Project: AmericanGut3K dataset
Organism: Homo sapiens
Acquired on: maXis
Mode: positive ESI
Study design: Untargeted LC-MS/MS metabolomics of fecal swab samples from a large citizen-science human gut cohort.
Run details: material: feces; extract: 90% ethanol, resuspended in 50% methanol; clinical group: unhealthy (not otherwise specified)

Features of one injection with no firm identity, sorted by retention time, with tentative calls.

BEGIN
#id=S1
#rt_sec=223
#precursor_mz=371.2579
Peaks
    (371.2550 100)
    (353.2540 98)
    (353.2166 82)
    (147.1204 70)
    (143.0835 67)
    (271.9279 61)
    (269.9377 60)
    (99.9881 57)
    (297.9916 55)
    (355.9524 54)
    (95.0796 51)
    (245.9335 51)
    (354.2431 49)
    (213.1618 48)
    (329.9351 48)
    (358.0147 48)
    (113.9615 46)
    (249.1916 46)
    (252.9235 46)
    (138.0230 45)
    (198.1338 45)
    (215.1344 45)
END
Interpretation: Tentative composition C24H35O3+. Much of the strong signal is not assigned to this ion.

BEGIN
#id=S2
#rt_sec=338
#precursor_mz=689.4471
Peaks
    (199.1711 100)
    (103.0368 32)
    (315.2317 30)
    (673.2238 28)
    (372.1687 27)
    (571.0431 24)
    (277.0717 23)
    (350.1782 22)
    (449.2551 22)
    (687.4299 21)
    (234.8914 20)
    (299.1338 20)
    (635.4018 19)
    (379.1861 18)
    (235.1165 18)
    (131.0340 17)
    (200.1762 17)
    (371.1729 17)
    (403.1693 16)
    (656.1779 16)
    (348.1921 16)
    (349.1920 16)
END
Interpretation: Tentative composition C32H66NO14+. The selected precursor is its M+1 isotope peak.

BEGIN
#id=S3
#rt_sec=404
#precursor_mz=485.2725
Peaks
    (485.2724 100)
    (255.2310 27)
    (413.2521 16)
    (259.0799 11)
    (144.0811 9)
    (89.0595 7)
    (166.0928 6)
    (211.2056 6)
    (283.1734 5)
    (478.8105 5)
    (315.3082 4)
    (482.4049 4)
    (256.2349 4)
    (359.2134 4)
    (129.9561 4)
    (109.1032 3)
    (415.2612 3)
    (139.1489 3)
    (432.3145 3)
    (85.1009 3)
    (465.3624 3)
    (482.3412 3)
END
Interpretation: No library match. No confident formula. Fragments with one fitting formula: 144.0811 C10H10N+, 139.1489 C10H19+, 89.0595 C4H9O2+, 85.1009 C6H13+. Commonly read as 89.0595 (polyethylene glycol unit), though other structures fit.

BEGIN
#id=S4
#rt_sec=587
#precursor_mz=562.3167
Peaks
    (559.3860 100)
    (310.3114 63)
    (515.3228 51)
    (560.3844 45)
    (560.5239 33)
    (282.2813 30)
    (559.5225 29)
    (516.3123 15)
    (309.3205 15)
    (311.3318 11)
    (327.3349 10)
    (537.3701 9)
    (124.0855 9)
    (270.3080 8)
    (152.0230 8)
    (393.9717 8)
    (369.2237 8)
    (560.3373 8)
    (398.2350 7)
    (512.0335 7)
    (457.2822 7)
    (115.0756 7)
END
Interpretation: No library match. No confident formula. Mass differences fit CH2O2 to 516.3123. Fragments with one fitting formula: 115.0756 C6H11O2+.
